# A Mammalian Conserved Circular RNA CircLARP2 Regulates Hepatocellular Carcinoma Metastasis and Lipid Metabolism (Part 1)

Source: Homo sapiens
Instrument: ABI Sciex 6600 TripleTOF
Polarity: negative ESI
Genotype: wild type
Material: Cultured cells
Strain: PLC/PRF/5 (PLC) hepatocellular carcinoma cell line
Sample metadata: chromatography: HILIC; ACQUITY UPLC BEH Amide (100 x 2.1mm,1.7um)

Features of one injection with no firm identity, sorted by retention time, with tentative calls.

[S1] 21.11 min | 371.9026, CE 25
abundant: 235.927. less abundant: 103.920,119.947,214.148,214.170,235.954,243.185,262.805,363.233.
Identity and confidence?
Reads as inorganic or metal-containing ion.

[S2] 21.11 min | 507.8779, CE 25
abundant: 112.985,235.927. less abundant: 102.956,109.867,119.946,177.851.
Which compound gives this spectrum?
Reads as inorganic or metal-containing ion.

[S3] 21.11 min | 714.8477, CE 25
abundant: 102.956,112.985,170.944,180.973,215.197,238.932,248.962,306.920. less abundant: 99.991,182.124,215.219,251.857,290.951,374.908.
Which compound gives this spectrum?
Reads as salt cluster ion (C10H10O20ClNa10-).

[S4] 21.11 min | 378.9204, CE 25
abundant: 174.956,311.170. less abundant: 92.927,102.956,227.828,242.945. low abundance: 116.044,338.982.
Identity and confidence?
Reads as inorganic or metal-containing ion. The spectrum may be mixed.

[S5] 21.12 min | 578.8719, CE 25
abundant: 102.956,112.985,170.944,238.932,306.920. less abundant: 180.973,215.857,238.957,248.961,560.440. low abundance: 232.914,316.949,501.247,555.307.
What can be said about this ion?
Reads as inorganic or metal-containing ion.

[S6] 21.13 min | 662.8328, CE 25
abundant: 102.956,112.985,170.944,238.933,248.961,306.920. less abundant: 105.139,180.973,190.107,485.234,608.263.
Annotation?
Reads as inorganic or metal-containing ion.

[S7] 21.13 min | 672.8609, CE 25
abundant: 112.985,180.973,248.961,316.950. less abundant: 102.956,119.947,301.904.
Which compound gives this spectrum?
Reads as inorganic or metal-containing ion.

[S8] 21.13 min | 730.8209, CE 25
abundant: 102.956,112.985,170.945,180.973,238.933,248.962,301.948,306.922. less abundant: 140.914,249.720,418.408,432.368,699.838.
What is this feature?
Reads as salt cluster ion (C10H10O20ClNa9K-).
